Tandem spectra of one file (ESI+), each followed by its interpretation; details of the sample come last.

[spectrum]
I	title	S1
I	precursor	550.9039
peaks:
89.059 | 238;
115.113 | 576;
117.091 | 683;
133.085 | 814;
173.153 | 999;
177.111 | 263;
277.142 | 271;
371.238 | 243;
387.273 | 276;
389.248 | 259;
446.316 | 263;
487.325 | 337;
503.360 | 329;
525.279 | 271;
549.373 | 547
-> Low-mass fragments fit 115.113 C7H15O+, 89.059 C4H9O2+. Often a marker: 89.059 (polyethylene glycol unit); isomers are possible. Eluted at 492 s.

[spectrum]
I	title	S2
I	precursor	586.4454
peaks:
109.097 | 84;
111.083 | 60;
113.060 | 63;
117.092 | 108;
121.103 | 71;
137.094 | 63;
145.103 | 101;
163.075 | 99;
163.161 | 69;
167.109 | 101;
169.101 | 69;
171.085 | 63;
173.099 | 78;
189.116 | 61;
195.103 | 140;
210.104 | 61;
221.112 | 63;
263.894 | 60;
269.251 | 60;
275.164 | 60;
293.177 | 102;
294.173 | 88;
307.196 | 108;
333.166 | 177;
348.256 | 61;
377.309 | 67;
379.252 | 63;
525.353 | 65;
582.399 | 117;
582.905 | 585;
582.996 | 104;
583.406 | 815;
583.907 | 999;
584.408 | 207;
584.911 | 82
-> Low-mass fragments fit 169.101 C13H13+, 117.092 C6H13O2+. Eluted at 502 s.

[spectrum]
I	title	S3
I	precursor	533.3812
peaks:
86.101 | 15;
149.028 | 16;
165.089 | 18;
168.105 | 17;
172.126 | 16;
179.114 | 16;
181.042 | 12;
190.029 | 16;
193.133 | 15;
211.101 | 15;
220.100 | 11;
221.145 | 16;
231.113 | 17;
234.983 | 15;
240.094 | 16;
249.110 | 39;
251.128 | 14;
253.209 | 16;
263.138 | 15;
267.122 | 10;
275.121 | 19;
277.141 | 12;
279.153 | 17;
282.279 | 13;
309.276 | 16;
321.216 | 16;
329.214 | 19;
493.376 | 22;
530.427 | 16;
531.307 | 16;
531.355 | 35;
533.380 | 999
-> Ion formula C30H54NaO6+; adduct and structure open. This ion alone may not settle the call. Eluted at 506 s.

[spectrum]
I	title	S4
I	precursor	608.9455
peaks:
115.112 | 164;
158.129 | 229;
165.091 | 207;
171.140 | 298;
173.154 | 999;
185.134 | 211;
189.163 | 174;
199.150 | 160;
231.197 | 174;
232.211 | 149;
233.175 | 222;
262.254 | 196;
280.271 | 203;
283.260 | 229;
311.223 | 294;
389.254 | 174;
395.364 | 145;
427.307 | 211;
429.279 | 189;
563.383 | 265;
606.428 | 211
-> Low-mass fragments fit 173.154 C10H21O2+, 158.129 C7H16N3O+. Eluted at 508 s.

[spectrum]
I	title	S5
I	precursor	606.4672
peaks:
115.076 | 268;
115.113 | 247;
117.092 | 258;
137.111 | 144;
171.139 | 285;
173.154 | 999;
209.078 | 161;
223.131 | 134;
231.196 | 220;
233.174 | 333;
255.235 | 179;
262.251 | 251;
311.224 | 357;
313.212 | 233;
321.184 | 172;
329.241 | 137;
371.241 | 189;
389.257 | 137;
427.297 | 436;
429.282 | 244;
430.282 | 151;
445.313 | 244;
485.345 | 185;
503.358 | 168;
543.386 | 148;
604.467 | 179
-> Low-mass fragments fit 173.154 C10H21O2+, 171.139 C10H19O2+, 115.113 C7H15O+, 115.076 C6H11O2+. Eluted at 508 s.

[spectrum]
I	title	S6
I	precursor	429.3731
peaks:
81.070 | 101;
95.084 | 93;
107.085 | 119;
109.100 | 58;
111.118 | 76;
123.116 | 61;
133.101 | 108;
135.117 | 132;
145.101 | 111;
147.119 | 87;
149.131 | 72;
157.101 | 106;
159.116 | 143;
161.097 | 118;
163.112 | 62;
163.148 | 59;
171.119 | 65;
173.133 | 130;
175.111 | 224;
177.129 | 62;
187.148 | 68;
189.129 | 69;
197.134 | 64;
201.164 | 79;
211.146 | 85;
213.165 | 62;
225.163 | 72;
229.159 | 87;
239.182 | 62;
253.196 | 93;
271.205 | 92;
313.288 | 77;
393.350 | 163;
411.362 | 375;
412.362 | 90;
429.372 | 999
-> [M+H]+ of C29H48O2; a weak lead is CCC(CCC(C)C1CCC2C3C(=O)C=C4CC(O)CCC4(C)C3CCC12C)C(C)C or something close to it. Class: Steroids and steroid derivatives. Eluted at 511 s.
Structure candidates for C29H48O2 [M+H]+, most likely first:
  CCC(CCC(C)C1CCC2C3C(=O)C=C4CC(O)CCC4(C)C3CCC12C)C(C)C (0.24)
  6alpha-hydroxystigmast-4-en-3-one, CCC(CCC(C)C1CCC2C3CC(O)C4=CC(=O)CCC4(C)C3CCC12C)C(C)C (0.10)
  CCC(CCC(C)C1CCC2C3C(C=O)=C4CC(O)CCC4(C)C3CCC12C)C(C)C (0.05)
  not listed (0.61)
Peak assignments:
  429.372 = C29H49O2+ (precursor)
  411.362 = C29H47O+ loss of H2O
  393.350 = C29H45+ loss of 2 H2O
  313.288 = C23H37+ loss of C6H12O2
  271.205 = C19H27O+ loss of C10H22O
  229.159 = C16H21O+
  225.163 = C17H21+
  213.165 = C16H21+
  201.164 = C15H21+
  197.134 = C15H17+
  189.129 = C13H17O+
  187.148 = C14H19+
  177.129 = C12H17O+
  175.111 = C12H15O+
  173.133 = C13H17+
  163.148 = C12H19+
  163.112 = C11H15O+
  161.097 = C11H13O+
  159.116 = C12H15+
  157.101 = C12H13+
  145.101 = C11H13+
  135.117 = C10H15+
  133.101 = C10H13+
  111.118 = C8H15+
  109.100 = C8H13+
  107.085 = C8H11+
  81.070 = C6H9+

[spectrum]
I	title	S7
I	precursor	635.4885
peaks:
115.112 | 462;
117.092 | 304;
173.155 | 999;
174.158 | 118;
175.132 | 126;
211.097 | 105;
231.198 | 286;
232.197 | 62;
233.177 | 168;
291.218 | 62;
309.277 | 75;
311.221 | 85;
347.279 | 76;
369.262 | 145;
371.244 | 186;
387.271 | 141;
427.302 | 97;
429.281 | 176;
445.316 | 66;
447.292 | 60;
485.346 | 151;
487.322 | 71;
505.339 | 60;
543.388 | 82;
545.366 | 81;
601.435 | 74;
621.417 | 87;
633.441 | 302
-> Tentative composition C38H67O7+. A better scan would help confirm this. Eluted at 520 s.
Peak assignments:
  485.346 = C27H49O7+ loss of C11H18
  445.316 = C24H45O7+ loss of C14H22
  371.244 = C20H35O6+
  369.262 = C21H37O5+
  347.279 = C19H39O5+
  311.221 = C18H31O4+
  309.277 = C20H37O2+
  291.218 = C15H31O5+
  211.097 = C11H15O4+
  175.132 = C9H19O3+
  173.155 = C10H21O2+
  117.092 = C6H13O2+
  115.112 = C7H15O+

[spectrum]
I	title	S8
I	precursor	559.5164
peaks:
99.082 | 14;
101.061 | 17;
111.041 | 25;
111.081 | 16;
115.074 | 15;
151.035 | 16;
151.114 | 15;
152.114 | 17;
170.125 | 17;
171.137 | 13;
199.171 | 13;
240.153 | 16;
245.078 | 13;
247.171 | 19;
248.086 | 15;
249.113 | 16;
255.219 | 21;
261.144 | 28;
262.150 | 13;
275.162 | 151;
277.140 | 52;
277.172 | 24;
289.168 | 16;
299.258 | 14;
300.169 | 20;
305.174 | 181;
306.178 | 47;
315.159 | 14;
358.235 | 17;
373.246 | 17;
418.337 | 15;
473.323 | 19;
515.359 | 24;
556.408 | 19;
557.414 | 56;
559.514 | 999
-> Ion formula C34H68N2NaO2+; adduct and structure open. This ion alone may not settle the call. Eluted at 521 s.

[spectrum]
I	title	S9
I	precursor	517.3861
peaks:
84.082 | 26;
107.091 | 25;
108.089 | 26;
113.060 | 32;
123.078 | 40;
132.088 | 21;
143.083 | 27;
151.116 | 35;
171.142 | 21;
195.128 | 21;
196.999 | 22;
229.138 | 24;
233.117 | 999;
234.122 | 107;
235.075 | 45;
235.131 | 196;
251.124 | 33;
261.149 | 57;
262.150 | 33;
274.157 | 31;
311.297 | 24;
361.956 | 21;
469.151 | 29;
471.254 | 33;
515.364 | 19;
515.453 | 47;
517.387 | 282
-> C30H54NaO5+; most likely C30H54O5 as [M+Na]+. No structure assigned. Eluted at 523 s.
Peak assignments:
  517.387 = C30H54NaO5+ (precursor)
  261.149 = C16H21O3+
  235.131 = C12H20NaO3+
  233.117 = C14H17O3+

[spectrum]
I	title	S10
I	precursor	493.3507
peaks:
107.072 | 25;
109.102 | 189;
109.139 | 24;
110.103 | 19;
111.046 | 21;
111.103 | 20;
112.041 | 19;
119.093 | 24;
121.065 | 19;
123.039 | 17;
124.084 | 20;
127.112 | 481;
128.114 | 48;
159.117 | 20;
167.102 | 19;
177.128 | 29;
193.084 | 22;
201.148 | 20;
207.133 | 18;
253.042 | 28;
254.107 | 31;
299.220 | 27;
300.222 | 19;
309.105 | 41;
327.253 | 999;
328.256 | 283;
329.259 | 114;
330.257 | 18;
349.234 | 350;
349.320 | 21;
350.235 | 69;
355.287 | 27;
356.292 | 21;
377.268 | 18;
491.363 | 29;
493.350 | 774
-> Tentative composition C27H50NaO6+. Eluted at 526 s.
Peak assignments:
  493.350 = C27H50NaO6+ (precursor)
  349.234 = C19H34NaO4+ loss of C8H16O2
  127.112 = C8H15O+
  109.102 = C8H13+

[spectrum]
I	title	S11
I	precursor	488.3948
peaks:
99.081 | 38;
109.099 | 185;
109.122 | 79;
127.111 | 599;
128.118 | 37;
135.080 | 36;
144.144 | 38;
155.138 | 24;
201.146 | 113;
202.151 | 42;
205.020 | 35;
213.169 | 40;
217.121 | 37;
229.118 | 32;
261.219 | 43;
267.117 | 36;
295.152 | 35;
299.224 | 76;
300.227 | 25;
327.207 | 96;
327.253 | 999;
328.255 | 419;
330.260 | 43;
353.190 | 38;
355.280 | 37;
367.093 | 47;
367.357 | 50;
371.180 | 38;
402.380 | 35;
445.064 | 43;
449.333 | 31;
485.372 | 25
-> Tentative composition C27H54NO6+. Eluted at 526 s.
Peak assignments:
  367.357 = C24H47O2+ loss of C3H7NO4
  327.253 = C19H35O4+ loss of C8H19NO2
  127.111 = C8H15O+

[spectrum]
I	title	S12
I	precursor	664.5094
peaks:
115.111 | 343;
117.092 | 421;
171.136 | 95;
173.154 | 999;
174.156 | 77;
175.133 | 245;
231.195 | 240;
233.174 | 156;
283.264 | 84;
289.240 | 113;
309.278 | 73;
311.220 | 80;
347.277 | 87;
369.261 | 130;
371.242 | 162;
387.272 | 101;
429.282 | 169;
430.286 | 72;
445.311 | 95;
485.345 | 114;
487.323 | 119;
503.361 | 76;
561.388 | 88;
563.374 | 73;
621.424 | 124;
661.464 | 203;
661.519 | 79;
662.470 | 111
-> Low-mass fragments fit 173.154 C10H21O2+, 117.092 C6H13O2+. Eluted at 529 s.

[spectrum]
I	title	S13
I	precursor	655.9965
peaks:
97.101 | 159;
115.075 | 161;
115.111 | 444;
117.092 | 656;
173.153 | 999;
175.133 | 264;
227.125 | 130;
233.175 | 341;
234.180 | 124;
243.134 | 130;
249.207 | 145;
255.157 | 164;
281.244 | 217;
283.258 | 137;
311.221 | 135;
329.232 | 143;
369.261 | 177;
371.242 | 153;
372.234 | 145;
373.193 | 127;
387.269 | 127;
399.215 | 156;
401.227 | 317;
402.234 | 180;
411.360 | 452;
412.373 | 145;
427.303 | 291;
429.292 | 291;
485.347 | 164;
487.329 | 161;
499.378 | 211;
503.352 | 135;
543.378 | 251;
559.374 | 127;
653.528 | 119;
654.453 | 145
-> Low-mass fragments fit 117.092 C6H13O2+, 97.101 C7H13+. Eluted at 530 s.

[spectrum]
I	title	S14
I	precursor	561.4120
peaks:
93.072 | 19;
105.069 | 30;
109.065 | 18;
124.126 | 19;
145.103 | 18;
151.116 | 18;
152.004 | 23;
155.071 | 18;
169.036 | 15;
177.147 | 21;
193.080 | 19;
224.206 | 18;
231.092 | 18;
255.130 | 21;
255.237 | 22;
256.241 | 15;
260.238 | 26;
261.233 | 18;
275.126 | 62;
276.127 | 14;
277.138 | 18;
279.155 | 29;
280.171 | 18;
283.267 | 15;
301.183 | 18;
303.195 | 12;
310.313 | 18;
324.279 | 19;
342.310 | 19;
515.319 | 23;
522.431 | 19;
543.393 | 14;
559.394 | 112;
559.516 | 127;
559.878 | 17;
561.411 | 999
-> Tentative composition C32H58NaO6+. This ion alone may not settle the call. Eluted at 533 s.

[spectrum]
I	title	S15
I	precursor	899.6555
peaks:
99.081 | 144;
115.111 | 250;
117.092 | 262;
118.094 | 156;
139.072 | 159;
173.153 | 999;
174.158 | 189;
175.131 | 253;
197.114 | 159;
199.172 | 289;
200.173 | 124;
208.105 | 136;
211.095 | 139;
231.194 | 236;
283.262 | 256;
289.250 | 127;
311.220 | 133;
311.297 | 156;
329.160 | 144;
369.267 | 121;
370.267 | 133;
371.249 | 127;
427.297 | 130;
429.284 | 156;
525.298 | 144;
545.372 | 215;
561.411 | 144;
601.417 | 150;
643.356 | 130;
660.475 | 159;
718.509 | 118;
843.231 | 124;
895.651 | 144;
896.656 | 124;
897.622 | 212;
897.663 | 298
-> Low-mass fragments fit 117.092 C6H13O2+, 99.081 C6H11O+. Eluted at 534 s.

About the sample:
Species: Homo sapiens
Acquired on: maXis
Material: face skin swab
Extract: methanol 100%
Clinical group: transplant recipients, chronic illness
Time: lab visit
Treatment: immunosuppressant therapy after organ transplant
Side: Right
Method: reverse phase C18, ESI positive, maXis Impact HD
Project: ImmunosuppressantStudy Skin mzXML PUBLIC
